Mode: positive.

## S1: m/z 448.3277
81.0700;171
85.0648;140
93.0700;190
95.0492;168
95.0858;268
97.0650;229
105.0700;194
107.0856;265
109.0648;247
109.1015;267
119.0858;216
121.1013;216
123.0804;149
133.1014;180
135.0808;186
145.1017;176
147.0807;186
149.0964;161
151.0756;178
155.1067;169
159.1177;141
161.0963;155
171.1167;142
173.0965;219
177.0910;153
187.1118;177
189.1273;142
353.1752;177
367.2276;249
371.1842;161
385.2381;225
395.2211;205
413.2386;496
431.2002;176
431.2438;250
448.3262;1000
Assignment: Small ions: 171.1167 C13H15+, 155.1067 C9H15O2+, 151.0756 C9H11O2+, 149.0964 C10H13O+, 145.1017 C11H13+, 135.0808 C9H11O+, 133.1014 C10H13+, 123.0804 C8H11O+, 121.1013 C9H13+, 119.0858 C9H11+, 109.1015 C8H13+, 109.0648 C7H9O+, 107.0856 C8H11+, 105.0700 C8H9+, 97.0650 C6H9O+, 95.0858 C7H11+, 95.0492 C6H7O+, 93.0700 C7H9+, 85.0648 C5H9O+, 81.0700 C6H9+. No formula scored well. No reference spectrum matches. RT = 9.3 min

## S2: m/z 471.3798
81.0702;33
84.0445;28
91.0544;33
93.0700;48 "C7H9+"
95.0493;48 "C6H7O+"
95.0855;56 "C7H11+"
102.0550;59 "C4H8NO2+"
105.0699;41 "C8H9+"
107.0857;58 "C8H11+"
109.0650;46 "C7H9O+"
109.1014;34
116.0708;831 "C5H10NO2+"
119.0857;43 "C9H11+"
121.0652;39
121.1014;44 "C9H13+"
123.0805;43 "C8H11O+"
125.0003;32
130.0866;283 "C6H12NO2+"
131.0858;33
133.1016;39
135.0807;37
137.0963;32
145.1009;34
149.0966;31
151.0760;31
157.1015;39
161.0965;32
171.1175;37
173.0964;34
175.0754;28
203.1072;37
214.1804;1000 "C12H24NO2+"
228.1965;389 "C13H26NO2+"
259.1335;28
411.3586;58 "C24H47N2O3+"
471.3803;811 "C26H51N2O5+ (precursor)"
Assignment: C26H51N2O5+; most likely C26H50N2O5 as [M+H]+. No structure assigned. Likely class: Carboxylic acids and derivatives. (p = 0.84). RT = 9.4 min

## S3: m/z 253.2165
81.0702;203 "C6H9+"
83.0858;38
91.0543;54 "C7H7+"
93.0700;125 "C7H9+"
95.0493;63 "C6H7O+"
95.0857;188 "C7H11+"
97.0649;36
105.0700;110 "C8H9+"
107.0856;105 "C8H11+"
109.0649;162 "C7H9O+"
109.1013;104 "C8H13+"
111.0805;191 "C7H11O+"
119.0856;95 "C9H11+"
121.1012;88 "C9H13+"
123.1169;62 "C9H15+"
133.1014;141 "C10H13+"
135.1169;76 "C10H15+"
137.0599;333
137.0962;101 "C9H13O+"
137.1328;41 "C10H17+"
147.1170;147
149.1329;43 "C11H17+"
151.1119;39
161.1327;111
173.1329;31
177.1641;32
179.1069;1000
189.1641;33
191.1795;78 "C14H23+"
207.1018;272
217.1954;203 "C16H25+"
221.1177;117
221.1449;133
235.0967;145
235.2060;779 "C16H27O+"
253.2166;448 "C16H29O2+ (precursor)"
Assignment: Best ion formula, uncertain: C16H29O2+. (p = 0.84). RT = 9.5 min

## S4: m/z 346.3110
79.0543;7
81.0702;13 "C6H9+"
83.0856;9
91.0544;62 "C7H7+"
93.0699;6
95.0857;15 "C7H11+"
97.0648;6
105.0701;89 "C8H9+"
107.0854;10 "C8H11+"
109.1011;8
111.0804;8
115.0757;12
119.0855;6
121.1012;7
122.0711;13
123.0802;7
133.0650;227 "C9H9O+"
133.1010;9
135.0801;7
135.1167;11 "C10H15+"
149.0231;9
149.0963;8
212.2376;196 "C14H30N+"
215.1076;8
227.0847;21
234.1969;27
255.1372;8
269.0940;26
269.1537;11
283.1687;24
286.1492;8
311.1287;9
311.1637;29
329.1400;6
329.1753;50
346.3118;1000 "C23H40NO+ (precursor)"
Assignment: C23H40NO+; most likely C23H40NO as [M]+. No structure assigned. (p = 0.73). RT = 9.5 min

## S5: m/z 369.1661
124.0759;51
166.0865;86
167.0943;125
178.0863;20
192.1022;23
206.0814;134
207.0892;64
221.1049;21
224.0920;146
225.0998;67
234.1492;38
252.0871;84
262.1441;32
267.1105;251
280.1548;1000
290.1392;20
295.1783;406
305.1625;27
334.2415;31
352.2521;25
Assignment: Candidate ion formulas, none certain: C17H25N2O7+ 0.66. The first would be C17H24N2O7 as [M+H]+. Assuming C17H25N2O7+: assigned ions: 280.1548 C15H22NO4+, 252.0871 C12H14NO5+, 224.0920 C11H14NO4+, 206.0814 C11H12NO3+, 166.0865 C9H12NO2+, 124.0759 C7H10NO+. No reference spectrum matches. RT = 9.6 min

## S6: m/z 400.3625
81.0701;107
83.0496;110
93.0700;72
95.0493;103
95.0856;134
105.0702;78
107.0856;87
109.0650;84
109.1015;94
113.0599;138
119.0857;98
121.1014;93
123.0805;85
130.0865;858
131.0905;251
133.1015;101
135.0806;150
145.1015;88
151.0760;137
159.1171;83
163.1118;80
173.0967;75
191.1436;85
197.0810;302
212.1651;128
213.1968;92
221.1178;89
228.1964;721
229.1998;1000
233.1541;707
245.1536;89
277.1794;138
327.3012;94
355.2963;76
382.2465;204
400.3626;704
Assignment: Small ions: 163.1118 C11H15O+, 159.1171 C12H15+, 151.0760 C9H11O2+, 145.1015 C11H13+, 135.0806 C9H11O+, 133.1015 C10H13+, 130.0865 C6H12NO2+, 123.0805 C8H11O+, 121.1014 C9H13+, 119.0857 C9H11+, 113.0599 C6H9O2+, 109.1015 C8H13+, 109.0650 C7H9O+, 107.0856 C8H11+, 105.0702 C8H9+, 95.0856 C7H11+, 95.0493 C6H7O+, 93.0700 C7H9+, 83.0496 C5H7O+, 81.0701 C6H9+. No formula scored well. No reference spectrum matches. RT = 9.7 min

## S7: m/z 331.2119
81.0702;586 "C6H9+"
85.0649;339 "C5H9O+"
93.0699;568 "C7H9+"
95.0493;348 "C6H7O+"
95.0857;954 "C7H11+"
97.0647;517 "C6H9O+"
105.0700;493 "C8H9+"
107.0857;849 "C8H11+"
109.0650;434 "C7H9O+"
109.1013;450 "C8H13+"
111.0442;524 "C6H7O2+"
119.0856;516 "C9H11+"
121.1014;520 "C9H13+"
133.1013;574 "C10H13+"
135.1173;453 "C10H15+"
151.0755;671 "C9H11O2+"
157.1017;455 "C12H13+"
159.1171;454 "C12H15+"
161.0965;370 "C11H13O+"
171.1169;527 "C13H15+"
173.0963;355 "C12H13O+"
211.1115;345
222.1361;557
233.1534;396 "C15H21O2+"
239.1426;344
253.1591;346
263.2012;377
267.1754;438
269.1897;388
271.1342;479
271.1689;626
285.1856;558
296.1735;917
299.1642;489
313.1799;1000
313.2181;652
Assignment: Best ion formula, uncertain: C17H31O6+. (p = 0.53). RT = 9.7 min

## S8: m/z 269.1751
77.0060;105
81.0700;194 "C6H9+"
83.0859;91 "C6H11+"
93.0702;102 "C7H9+"
95.0858;308 "C7H11+"
97.1015;127 "C7H13+"
107.0857;192 "C8H11+"
109.1014;456 "C8H13+"
119.0860;111 "C9H11+"
121.1013;178 "C9H13+"
123.1170;290 "C9H15+"
131.0858;86 "C10H11+"
133.1017;105 "C10H13+"
135.0804;165 "C9H11O+"
135.1169;194 "C10H15+"
137.1326;116 "C10H17+"
139.0754;180 "C8H11O2+"
149.1328;258 "C11H17+"
151.1488;119 "C11H19+"
159.1174;92 "C12H15+"
163.1481;86 "C12H19+"
167.1433;99 "C11H19O+"
173.1333;87 "C13H17+"
185.0963;313 "C13H13O+"
191.1436;118 "C13H19O+"
195.1383;1000 "C12H19O2+"
203.1070;114 "C13H15O2+"
209.0968;85
209.1337;181
209.1542;94 "C13H21O2+"
219.2112;95
223.1499;164
227.1443;117
237.1491;192 "C14H21O3+"
251.1439;111
251.2017;201
Assignment: C15H25O4+; most likely C15H24O4 as [M+H]+. No structure assigned. (p = 0.85). RT = 9.7 min

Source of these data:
Source given for the study: Ocean Environmental Samples
MS platform: Q Exactive
Method: Q Exactive LC-MS
Study: 220420 PlumesBlooms EnvMetabOrbi
Keywords: Ocean
